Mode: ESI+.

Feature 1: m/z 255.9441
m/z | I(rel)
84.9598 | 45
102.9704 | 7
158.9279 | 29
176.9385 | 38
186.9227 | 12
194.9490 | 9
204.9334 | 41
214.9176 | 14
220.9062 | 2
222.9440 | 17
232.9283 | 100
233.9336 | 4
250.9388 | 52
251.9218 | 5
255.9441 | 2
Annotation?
Likely inorganic or metal-containing ion. It comes off at 7.8 min.

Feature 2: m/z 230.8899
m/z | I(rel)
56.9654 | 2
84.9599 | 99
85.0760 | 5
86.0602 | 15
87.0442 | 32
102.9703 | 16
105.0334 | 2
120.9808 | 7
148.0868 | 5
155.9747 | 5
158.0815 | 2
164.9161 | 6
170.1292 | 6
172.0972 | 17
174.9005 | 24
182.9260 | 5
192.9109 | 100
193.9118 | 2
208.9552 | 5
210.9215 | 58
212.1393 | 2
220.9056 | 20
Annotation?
Likely inorganic or metal-containing ion. It comes off at 7.8 min.

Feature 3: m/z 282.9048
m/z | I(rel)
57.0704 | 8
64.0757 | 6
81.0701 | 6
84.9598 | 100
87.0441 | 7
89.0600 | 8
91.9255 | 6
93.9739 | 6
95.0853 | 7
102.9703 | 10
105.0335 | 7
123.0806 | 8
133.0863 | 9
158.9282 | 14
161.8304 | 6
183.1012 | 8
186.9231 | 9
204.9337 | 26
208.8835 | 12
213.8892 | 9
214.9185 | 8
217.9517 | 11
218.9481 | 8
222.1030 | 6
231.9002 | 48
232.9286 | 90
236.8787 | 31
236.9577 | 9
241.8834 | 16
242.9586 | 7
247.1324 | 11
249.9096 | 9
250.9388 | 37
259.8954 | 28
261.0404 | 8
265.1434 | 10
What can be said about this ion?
Likely inorganic or metal-containing ion. It comes off at 7.8 min.

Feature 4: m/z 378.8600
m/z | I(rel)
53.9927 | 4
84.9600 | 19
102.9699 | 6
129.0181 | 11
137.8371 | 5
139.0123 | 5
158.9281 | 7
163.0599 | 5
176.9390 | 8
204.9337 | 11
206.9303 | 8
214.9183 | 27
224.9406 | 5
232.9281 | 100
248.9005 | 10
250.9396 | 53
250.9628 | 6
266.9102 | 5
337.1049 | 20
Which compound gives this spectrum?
Likely inorganic or metal-containing ion. It comes off at 7.8 min.

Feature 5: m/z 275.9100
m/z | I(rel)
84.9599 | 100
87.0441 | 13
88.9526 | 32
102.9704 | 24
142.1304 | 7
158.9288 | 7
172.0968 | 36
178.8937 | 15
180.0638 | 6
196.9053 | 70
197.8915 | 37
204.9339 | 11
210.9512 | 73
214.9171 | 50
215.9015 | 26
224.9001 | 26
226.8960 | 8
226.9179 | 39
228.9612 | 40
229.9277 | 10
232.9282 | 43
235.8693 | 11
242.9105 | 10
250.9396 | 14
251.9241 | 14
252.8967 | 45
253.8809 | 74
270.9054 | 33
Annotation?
Likely inorganic or metal-containing ion. It comes off at 7.8 min.

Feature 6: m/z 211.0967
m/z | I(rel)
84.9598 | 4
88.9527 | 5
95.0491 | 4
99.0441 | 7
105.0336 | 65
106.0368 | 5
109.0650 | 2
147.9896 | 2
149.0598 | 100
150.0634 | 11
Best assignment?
[M+H]+ of C11H14O4; a weak lead is 2-(2-Hydroxyethoxy)ethyl benzoate, O=C(OCCOCCO)c1ccccc1 or something close to it. Class: Benzene and substituted derivatives. It comes off at 7.8 min.
Annotated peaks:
99.0441 C5H7O2+
105.0336 C7H5O+
149.0598 C9H9O2+ loss of C2H6O2
Chance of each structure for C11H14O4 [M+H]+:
2-(2-Hydroxyethoxy)ethyl benzoate, O=C(OCCOCCO)c1ccccc1, p=0.45
other, p=0.55

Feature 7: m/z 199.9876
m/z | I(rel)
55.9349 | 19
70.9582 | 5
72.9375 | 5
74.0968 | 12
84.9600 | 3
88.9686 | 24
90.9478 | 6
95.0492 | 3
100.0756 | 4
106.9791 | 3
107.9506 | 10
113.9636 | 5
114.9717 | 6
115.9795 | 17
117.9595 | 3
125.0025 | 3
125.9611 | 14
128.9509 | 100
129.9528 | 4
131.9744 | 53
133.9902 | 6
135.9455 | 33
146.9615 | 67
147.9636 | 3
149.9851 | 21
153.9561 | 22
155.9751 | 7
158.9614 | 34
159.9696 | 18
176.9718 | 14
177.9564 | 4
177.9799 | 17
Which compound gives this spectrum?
Likely inorganic or metal-containing ion. It comes off at 7.8 min.

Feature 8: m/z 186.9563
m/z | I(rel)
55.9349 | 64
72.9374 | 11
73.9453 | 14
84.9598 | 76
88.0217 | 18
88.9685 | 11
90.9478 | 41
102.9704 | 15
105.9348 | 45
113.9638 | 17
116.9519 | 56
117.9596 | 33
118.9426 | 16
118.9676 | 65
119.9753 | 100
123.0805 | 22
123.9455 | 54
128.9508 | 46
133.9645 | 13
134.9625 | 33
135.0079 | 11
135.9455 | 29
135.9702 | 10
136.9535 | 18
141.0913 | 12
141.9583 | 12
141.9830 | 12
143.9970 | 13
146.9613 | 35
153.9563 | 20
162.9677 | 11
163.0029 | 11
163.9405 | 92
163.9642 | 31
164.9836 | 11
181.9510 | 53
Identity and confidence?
Likely inorganic or metal-containing ion. It comes off at 7.9 min.

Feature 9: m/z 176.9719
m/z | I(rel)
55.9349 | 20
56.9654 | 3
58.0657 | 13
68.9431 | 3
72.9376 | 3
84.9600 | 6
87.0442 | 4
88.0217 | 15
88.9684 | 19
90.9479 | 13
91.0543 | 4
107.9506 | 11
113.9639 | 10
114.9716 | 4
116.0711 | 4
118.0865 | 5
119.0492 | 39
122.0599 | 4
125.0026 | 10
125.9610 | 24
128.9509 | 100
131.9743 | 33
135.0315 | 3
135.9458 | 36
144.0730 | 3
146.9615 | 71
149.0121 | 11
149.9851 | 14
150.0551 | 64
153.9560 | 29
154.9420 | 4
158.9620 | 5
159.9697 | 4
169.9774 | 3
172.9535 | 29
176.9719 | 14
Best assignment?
Likely inorganic or metal-containing ion. It comes off at 7.9 min.

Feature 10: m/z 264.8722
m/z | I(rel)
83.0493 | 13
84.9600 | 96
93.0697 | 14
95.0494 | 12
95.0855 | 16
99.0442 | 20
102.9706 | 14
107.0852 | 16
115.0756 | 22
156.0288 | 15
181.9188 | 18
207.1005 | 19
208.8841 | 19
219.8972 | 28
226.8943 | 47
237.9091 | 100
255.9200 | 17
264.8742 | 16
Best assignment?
Likely inorganic or metal-containing ion. This scan alone may not settle the call. It comes off at 7.9 min.

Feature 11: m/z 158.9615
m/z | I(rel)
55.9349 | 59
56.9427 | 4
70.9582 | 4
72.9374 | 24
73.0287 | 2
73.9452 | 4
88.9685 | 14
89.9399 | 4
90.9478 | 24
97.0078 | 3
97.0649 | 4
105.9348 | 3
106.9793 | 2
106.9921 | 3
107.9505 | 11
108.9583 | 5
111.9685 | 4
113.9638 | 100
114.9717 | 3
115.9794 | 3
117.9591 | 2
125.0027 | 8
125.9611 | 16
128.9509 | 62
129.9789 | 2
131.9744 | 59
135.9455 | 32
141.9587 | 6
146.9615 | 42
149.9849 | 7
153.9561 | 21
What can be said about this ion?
Likely inorganic or metal-containing ion. It comes off at 7.9 min.

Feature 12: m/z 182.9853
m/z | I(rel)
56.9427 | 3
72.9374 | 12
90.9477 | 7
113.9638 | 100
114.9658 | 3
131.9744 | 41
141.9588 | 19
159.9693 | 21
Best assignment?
Likely inorganic or metal-containing ion. It comes off at 7.9 min.

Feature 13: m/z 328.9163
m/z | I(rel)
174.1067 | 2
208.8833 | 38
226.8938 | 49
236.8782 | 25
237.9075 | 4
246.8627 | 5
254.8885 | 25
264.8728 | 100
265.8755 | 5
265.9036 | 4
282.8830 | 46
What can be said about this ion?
Likely inorganic or metal-containing ion. It comes off at 7.9 min.

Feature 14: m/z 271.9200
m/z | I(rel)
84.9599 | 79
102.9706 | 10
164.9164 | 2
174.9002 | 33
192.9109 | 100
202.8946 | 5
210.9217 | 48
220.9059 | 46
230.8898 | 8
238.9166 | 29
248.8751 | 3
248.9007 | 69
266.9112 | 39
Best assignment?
Likely inorganic or metal-containing ion. It comes off at 8.0 min.

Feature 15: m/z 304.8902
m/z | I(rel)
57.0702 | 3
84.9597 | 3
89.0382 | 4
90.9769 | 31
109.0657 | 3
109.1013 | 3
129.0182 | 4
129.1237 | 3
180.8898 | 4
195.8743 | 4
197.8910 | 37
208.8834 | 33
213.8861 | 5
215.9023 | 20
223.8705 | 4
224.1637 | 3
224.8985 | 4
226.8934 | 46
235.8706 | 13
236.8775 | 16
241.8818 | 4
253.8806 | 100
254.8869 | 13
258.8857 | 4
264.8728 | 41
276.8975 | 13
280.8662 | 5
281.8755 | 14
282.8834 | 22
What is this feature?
Likely inorganic or metal-containing ion. It comes off at 8.0 min.

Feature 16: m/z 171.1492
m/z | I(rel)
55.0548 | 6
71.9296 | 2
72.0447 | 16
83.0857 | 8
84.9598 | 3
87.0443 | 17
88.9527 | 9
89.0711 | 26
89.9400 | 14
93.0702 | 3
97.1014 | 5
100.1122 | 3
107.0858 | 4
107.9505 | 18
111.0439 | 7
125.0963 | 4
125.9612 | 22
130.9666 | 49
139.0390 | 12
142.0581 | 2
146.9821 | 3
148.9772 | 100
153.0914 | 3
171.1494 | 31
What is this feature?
Best ion formula, uncertain: C9H19N2O+. Much of the strong signal is not assigned to this ion. It comes off at 8.0 min.

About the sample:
Sample origin: Homo sapiens
Mass spectrometer: Q Exactive
This injection: material: oral cavity swab; method: C18 reverse phase, positive ESI, Q Exactive; extract: ethanol-water (9:1); time: day 3
